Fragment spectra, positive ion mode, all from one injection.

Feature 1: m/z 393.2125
84.081|10 <C5H10N+>
86.097|37 <C5H12N+>
87.055|6 <C3H7N2O+>
91.054|2
98.024|3
120.081|100 <C8H10N+>
129.102|27 <C6H13N2O+>
130.065|11 <C9H8N+>
132.102|5 <C6H14NO2+>
141.102|8 <C7H13N2O+>
150.027|2
155.118|10 <C8H15N2O+>
156.103|2
166.086|9 <C9H12NO2+>
172.076|9 <C11H10NO+>
175.087|15 <C10H11N2O+>
183.113|9 <C9H15N2O2+>
187.108|2
200.072|3
200.139|56 <C9H18N3O2+>
212.092|4
217.098|20 <C12H13N2O2+>
228.134|9 <C10H18N3O3+>
229.119|5 <C10H17N2O4+>
234.124|37 <C12H16N3O2+>
245.092|7 <C13H13N2O3+>
246.145|4 <C10H20N3O4+>
246.181|2
262.119|16 <C13H16N3O3+>
271.144|3
276.171|4 <C15H22N3O2+>
279.171|4
289.156|2
313.155|3
330.181|5 <C18H24N3O3+>
359.159|5
Interpretation: [M+H]+ of C19H28N4O5; a weak lead is Asn-Ile-Phe, CCC(C)C(NC(=O)C(N)CC(N)=O)C(=O)NC(Cc1ccccc1)C(=O)O or something close to it. Confidence 0.52. tR 2.6 min.

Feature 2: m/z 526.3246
86.097|54 <C5H12N+>
99.949|4
108.938|5
157.098|18 <C7H13N2O2+>
169.134|5 <C9H17N2O+>
183.149|5 <C10H19N2O+>
185.092|21 <C8H13N2O3+>
229.155|100 <C11H21N2O3+>
298.178|11 <C16H26O5+•>
314.104|5
342.240|5
526.330|6 <C25H44N5O7+ precursor>
Interpretation: Best ion formula, uncertain: C25H44N5O7+. Another ion of the same compound would help confirm this. Confidence 0.70. tR 2.6 min.

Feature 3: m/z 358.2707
86.097|100 <C5H12N+>
132.102|2
199.181|52 <C11H23N2O+>
227.176|17 <C12H23N2O2+>
245.090|2
245.186|5 <C12H25N2O3+>
Interpretation: Ion C18H36N3O4+, likely [M+H]+ of C18H35N3O4; structure open. Confidence 0.99. tR 2.6 min.
Ranked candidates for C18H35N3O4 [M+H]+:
- Leu-leu-leu, CC(C)CC(N)C(=O)NC(CC(C)C)C(=O)NC(CC(C)C)C(=O)O, p=0.15
- Ile-Ile-Ile, CCC(C)C(N)C(=O)NC(C(=O)NC(C(=O)O)C(C)CC)C(C)CC, p=0.04
- none of these, p=0.81

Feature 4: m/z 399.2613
86.097|16 <C5H12N+>
116.071|3
129.102|3
143.118|15 <C7H15N2O+>
171.113|2
183.149|4
201.124|2
211.108|2
229.155|100 <C11H21N2O3+>
Interpretation: Ion C19H35N4O5+, likely [M+H]+ of C19H34N4O5; structure open. This scan alone may not settle the call. Confidence 0.79. tR 2.6 min.

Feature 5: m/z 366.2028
86.097|34 <C5H12N+>
87.055|17 <C3H7N2O+>
110.071|2
120.081|52 <C8H10N+>
128.107|4 <C7H14NO+>
132.102|4
144.081|5 <C10H10N+>
162.091|12 <C10H12NO+>
166.086|13 <C9H12NO2+>
173.129|100 <C8H17N2O2+>
201.124|17 <C9H17N2O3+>
207.113|78 <C11H15N2O2+>
235.108|16 <C12H15N2O3+>
279.171|6 <C15H23N2O3+>
Interpretation: [M+H]+ of C18H27N3O5; a weak lead is Ser-Leu-Phe, CC(C)CC(NC(=O)C(N)CO)C(=O)NC(Cc1ccccc1)C(=O)O or something close to it. Confidence 0.52. tR 2.6 min.
Ranked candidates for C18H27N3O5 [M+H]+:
- Ser-Leu-Phe, CC(C)CC(NC(=O)C(N)CO)C(=O)NC(Cc1ccccc1)C(=O)O, p=0.26
- Ser-Ile-Phe, CCC(C)C(NC(=O)C(N)CO)C(=O)NC(Cc1ccccc1)C(=O)O, p=0.07
- none of these, p=0.67

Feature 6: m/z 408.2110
84.045|13 <C4H6NO+>
86.097|83 <C5H12N+>
91.054|4
102.055|11 <C4H8NO2+>
120.081|100 <C8H10N+>
121.085|2
129.066|3
132.102|51 <C6H14NO2+>
136.076|18 <C8H10NO+>
165.000|13
166.087|20 <C9H12NO2+>
186.091|13 <C12H12NO+>
196.144|2
197.129|9 <C10H17N2O2+>
197.146|2
203.117|2
204.102|5 <C12H14NO2+>
215.139|18 <C10H19N2O3+>
225.124|2
231.113|50 <C13H15N2O2+>
238.044|12
243.134|5 <C11H19N2O4+>
249.124|41 <C13H17N2O3+>
249.160|8 <C14H21N2O2+>
250.017|5
259.108|10 <C14H15N2O3+>
277.119|6 <C14H17N2O4+>
277.154|2
279.171|6 <C15H23N2O3+>
295.166|2
390.217|2
Interpretation: [M+H]+ of C20H29N3O6; a weak lead is Glu-Ile-Phe, CCC(C)C(NC(=O)C(N)CCC(=O)O)C(=O)NC(Cc1ccccc1)C(=O)O or something close to it. Confidence 0.52. tR 2.6 min.
Ranked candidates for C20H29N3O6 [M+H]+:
- Glu-Phe-Ile, CCC(C)C(NC(=O)C(Cc1ccccc1)NC(=O)C(N)CCC(=O)O)C(=O)O, p=0.10
- Glu-Ile-Phe, CCC(C)C(NC(=O)C(N)CCC(=O)O)C(=O)NC(Cc1ccccc1)C(=O)O, p=0.07
- none of these, p=0.83

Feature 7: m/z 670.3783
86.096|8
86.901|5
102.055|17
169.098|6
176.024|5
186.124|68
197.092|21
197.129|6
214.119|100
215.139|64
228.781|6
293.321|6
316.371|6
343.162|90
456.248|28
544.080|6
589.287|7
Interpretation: By mass alone: 102.055 C4H8NO2+, 86.096 C5H12N+. Formula: undetermined. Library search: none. tR 2.6 min.

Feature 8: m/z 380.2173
84.045|5 <C4H6NO+>
84.081|3
86.097|16 <C5H12N+>
89.060|4
101.071|22 <C4H9N2O+>
120.081|46 <C8H10N+>
132.102|3
142.123|3
143.118|3
158.097|6 <C11H12N+>
166.087|5 <C9H12NO2+>
176.107|12 <C11H14NO+>
177.103|6 <C10H13N2O+>
187.144|63 <C9H19N2O2+>
215.141|10
221.129|100 <C12H17N2O2+>
249.124|20 <C13H17N2O3+>
279.172|4
292.685|2
Interpretation: Ion C19H30N3O5+, likely [M+H]+ of C19H29N3O5; structure open. Confidence 0.99. tR 2.6 min.
Ranked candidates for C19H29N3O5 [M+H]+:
- Thr-Phe-Ile, CCC(C)C(NC(=O)C(Cc1ccccc1)NC(=O)C(N)C(C)O)C(=O)O, p=0.16
- Thr-Phe-Leu, CC(C)CC(NC(=O)C(Cc1ccccc1)NC(=O)C(N)C(C)O)C(=O)O, p=0.05
- none of these, p=0.79

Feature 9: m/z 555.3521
75.056|2
86.097|36 <C5H12N+>
143.118|34 <C7H15N2O+>
169.133|3
171.113|20 <C8H15N2O2+>
211.182|3
215.139|100 <C10H19N2O3+>
228.134|24 <C10H18N3O3+>
295.213|5 <C15H27N4O2+>
313.224|21 <C15H29N4O3+>
341.219|8 <C16H29N4O4+>
Interpretation: Best ion formula, uncertain: C26H47N6O7+. Confidence 0.66. tR 2.8 min.

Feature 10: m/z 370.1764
120.081|100 <C8H10N+>
132.081|2
166.086|18 <C9H12NO2+>
177.102|17 <C10H13N2O+>
205.097|12 <C11H13N2O2+>
223.108|11 <C11H15N2O3+>
370.177|8 <C20H24N3O4+ precursor>
Interpretation: Likely Phe-Gly-Phe, NC(Cc1ccccc1)C(=O)NCC(=O)NC(Cc1ccccc1)C(=O)O or a close isomer (C20H23N3O4, [M+H]+). Confidence 0.77. tR 2.8 min.
Ranked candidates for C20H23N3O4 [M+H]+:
- Phe-Gly-Phe, NC(Cc1ccccc1)C(=O)NCC(=O)NC(Cc1ccccc1)C(=O)O, p=0.77
- none of these, p=0.23

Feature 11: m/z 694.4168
86.097|6 <C5H12N+>
127.087|17 <C6H11N2O+>
155.082|24 <C7H11N2O2+>
183.149|18 <C10H19N2O+>
211.145|7 <C11H19N2O2+>
217.119|100 <C9H17N2O4+>
223.143|5 <C12H19N2O2+>
240.171|6 <C12H22N3O2+>
250.157|4
271.187|4 <C11H23N6O2+>
280.344|4
315.356|4
337.224|4
365.216|5 <C17H33O8+>
373.810|3
427.256|29 <C20H35N4O6+>
441.851|4
450.307|8
478.304|10 <C24H40N5O5+>
Interpretation: Best ion formula, uncertain: C33H56N7O9+. Confidence 0.63. tR 2.7 min.

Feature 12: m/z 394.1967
86.097|26 <C5H12N+>
87.100|5
88.039|2
120.081|69 <C8H10N+>
130.065|8 <C9H8N+>
132.102|5 <C6H14NO2+>
166.087|2
172.076|5 <C11H10NO+>
175.087|13 <C10H11N2O+>
189.103|3
190.086|5 <C11H12NO2+>
201.123|3
217.097|8 <C12H13N2O2+>
218.081|6 <C12H12NO3+>
235.108|100 <C12H15N2O3+>
245.093|3
263.103|15 <C13H15N2O4+>
279.171|3
Interpretation: Ion C19H28N3O6+, likely [M+H]+ of C19H27N3O6; structure open. Confidence 1.00. tR 2.7 min.
Ranked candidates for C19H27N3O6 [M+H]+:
- Asp-Phe-Leu, CC(C)CC(NC(=O)C(Cc1ccccc1)NC(=O)C(N)CC(=O)O)C(=O)O, p=0.30
- Asp-Phe-Ile, CCC(C)C(NC(=O)C(Cc1ccccc1)NC(=O)C(N)CC(=O)O)C(=O)O, p=0.18
- none of these, p=0.52

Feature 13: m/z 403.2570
84.081|5 <C5H10N+>
86.060|9 <C4H8NO+>
86.097|62 <C5H12N+>
87.100|5
110.071|18 <C5H8N3+>
111.075|9
113.071|14 <C5H9N2O+>
120.081|5 <C8H10N+>
127.086|6 <C6H11N2O+>
131.081|16 <C5H11N2O2+>
141.066|37 <C6H9N2O2+>
146.118|100 <C7H16NO2+>
151.086|9 <C8H11N2O+>
159.077|23 <C6H11N2O3+>
173.128|5 <C8H17N2O2+>
185.165|5 <C10H21N2O+>
212.139|17 <C10H18N3O2+>
213.160|5 <C11H21N2O2+>
220.109|5 <C11H14N3O2+>
238.137|7
240.134|82 <C11H18N3O3+>
245.186|51 <C12H25N2O3+>
258.145|9 <C11H20N3O4+>
264.170|5
286.137|4
304.154|5
379.138|5
Interpretation: Best ion formula, uncertain: C18H35N4O6+. Confidence 0.66. tR 2.6 min.

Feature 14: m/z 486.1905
86.097|14 <C5H12N+>
103.865|3
109.064|7 <C7H9O+>
115.087|3
120.081|3
121.065|15 <C8H9O+>
126.055|7 <C6H8NO2+>
136.076|37 <C8H10NO+>
138.091|8 <C8H12NO+>
152.964|3
154.086|6 <C8H12NO2+>
165.055|41 <C9H9O3+>
171.114|3
182.057|4
182.081|100 <C9H12NO3+>
200.092|4
207.113|8 <C11H15N2O2+>
216.070|8 <C9H14NO3S+>
222.058|4 <C11H12NO2S+>
239.086|5
240.069|14 <C11H14NO3S+>
241.101|6
253.119|25 <C12H17N2O4+>
268.064|5 <C12H14NO4S+>
285.092|4
311.107|7 <C14H19N2O4S+>
312.794|5
356.128|6 <C15H22N3O5S+>
415.154|28 <C18H27N2O7S+>
466.061|3
468.180|14 <C21H30N3O7S+>
486.188|25 <C21H32N3O8S+ precursor>
Interpretation: Best ion formula, uncertain: C21H32N3O8S+. Confidence 0.63. tR 2.7 min.

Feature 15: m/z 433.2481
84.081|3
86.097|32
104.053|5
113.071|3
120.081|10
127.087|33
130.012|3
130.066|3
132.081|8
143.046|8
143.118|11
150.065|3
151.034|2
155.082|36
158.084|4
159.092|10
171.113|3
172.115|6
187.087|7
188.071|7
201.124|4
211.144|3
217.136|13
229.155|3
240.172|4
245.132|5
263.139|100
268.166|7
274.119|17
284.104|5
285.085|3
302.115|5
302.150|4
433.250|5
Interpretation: By mass alone: 159.092 C10H11N2+, 155.082 C7H11N2O2+, 143.118 C7H15N2O+, 143.046 C5H7N2O3+, 132.081 C9H10N+, 127.087 C6H11N2O+, 120.081 C8H10N+, 86.097 C5H12N+. Formula: undetermined. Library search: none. tR 2.8 min.

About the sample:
Source: Bacillus subtilis
Instrument: Q Exactive
Study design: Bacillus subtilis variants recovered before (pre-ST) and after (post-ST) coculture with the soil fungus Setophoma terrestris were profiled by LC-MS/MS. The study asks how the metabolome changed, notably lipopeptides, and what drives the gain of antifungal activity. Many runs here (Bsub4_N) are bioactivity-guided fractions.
Dataset: Bacillus-Fungus interaction IV
